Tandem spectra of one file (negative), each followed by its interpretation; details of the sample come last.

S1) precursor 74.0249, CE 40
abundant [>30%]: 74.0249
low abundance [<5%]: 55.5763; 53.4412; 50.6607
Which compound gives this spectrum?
Best ion formula, uncertain: C2H4NO2-. A better scan would help confirm this. It comes off at 13.5 min.

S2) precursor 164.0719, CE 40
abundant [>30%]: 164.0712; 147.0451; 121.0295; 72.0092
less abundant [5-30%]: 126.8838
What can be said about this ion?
Tentatively Phenylalanine, NC(Cc1ccccc1)C(=O)O (C9H11NO2, [M-H]-). It comes off at 13.2 min.
Fragment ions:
72.0092 C2H2NO2-
121.0295 C7H5O2-
147.0451 C9H7O2-
164.0712 C9H10NO2- (precursor)
Candidates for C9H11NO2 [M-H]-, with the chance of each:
Phenylalanine, NC(Cc1ccccc1)C(=O)O: 0.54
none of these: 0.46

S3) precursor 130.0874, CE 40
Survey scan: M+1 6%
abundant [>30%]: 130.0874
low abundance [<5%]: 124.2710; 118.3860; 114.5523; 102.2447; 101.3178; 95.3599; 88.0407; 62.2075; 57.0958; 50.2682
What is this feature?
Ion formula C6H12NO2-; adduct and structure open. A better scan would help confirm this. It comes off at 13.3 min.

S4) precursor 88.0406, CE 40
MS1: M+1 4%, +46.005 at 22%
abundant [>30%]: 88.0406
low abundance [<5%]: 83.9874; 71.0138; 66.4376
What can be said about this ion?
Ion formula C3H6NO2-; adduct and structure open. May be an in-source fragment. It comes off at 13.6 min.

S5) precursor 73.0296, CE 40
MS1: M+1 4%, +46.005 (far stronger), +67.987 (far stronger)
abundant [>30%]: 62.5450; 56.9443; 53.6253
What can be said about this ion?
Ion formula C3H5O2-; adduct and structure open. May be an in-source fragment. Some main peaks are unassigned, so the spectrum may be mixed. It comes off at 13.9 min.

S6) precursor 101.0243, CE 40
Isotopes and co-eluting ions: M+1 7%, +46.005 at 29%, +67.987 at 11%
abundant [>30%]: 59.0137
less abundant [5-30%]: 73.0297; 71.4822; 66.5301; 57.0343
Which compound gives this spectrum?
Ion formula C4H5O3-; adduct and structure open. It comes off at 13.3 min.
Fragment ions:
57.0343 C3H5O-
59.0137 C2H3O2-
73.0297 C3H5O2-

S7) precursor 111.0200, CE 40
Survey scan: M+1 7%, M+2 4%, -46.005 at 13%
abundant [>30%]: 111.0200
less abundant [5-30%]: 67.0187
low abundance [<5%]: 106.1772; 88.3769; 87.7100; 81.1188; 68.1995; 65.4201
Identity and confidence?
Best ion formula, uncertain: C4H3N2O2-. A better scan would help confirm this. It comes off at 13.5 min.

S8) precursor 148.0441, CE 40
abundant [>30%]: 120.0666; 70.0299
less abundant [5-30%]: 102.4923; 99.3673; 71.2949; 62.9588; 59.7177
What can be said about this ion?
Ion formula C5H10NO2S-; adduct and structure open. A better scan would help confirm this. Some main peaks are unassigned, so the spectrum may be mixed. It comes off at 13.4 min.

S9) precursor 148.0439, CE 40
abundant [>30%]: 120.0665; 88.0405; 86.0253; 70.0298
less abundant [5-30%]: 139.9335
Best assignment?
Ion formula C5H10NO2S-; adduct and structure open. Some main peaks are unassigned, so the spectrum may be mixed. It comes off at 13.7 min.

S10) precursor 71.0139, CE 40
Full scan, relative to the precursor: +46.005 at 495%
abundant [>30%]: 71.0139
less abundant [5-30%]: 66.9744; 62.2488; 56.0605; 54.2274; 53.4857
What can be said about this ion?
Ion formula C3H3O2-; adduct and structure open. May be an in-source fragment. It comes off at 13.7 min.

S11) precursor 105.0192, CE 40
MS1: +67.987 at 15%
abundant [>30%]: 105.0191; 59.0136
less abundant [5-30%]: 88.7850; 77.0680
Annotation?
Ion formula C3H5O4-; adduct and structure open. A better scan would help confirm this. It comes off at 13.5 min.
Fragment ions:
59.0136 C2H3O2-
105.0191 C3H5O4- (precursor)

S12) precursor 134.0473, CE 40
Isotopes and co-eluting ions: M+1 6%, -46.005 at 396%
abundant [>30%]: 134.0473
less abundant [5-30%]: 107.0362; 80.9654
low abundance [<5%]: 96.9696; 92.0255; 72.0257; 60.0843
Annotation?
Ion formula C5H4N5-; adduct and structure open. It comes off at 13.5 min.

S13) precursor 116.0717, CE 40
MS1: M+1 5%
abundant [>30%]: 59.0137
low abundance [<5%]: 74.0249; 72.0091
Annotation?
Ion formula C5H10NO2-; adduct and structure open. It comes off at 13.8 min.
Fragment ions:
59.0137 C2H3O2-

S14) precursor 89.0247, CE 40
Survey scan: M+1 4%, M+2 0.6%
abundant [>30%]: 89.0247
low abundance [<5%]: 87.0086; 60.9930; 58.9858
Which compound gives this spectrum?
Ion formula C3H5O3-; adduct and structure open. A better scan would help confirm this. It comes off at 13.6 min.

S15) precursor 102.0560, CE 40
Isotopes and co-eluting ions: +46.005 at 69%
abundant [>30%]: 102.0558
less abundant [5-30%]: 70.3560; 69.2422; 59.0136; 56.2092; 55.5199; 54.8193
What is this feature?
Ion formula C4H8NO2-; adduct and structure open. A better scan would help confirm this. It comes off at 13.5 min.

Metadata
Organism: Homo sapiens
Instrument: Thermo Q Exactive Plus Orbitrap
Run details: clinical group: glioblastoma; material: peripheral blood myeloid cells; treatment: PBMC; chromatography: HILIC; Water''s Xbridge amide (100 x 3mm, 3.5 um)
Dataset: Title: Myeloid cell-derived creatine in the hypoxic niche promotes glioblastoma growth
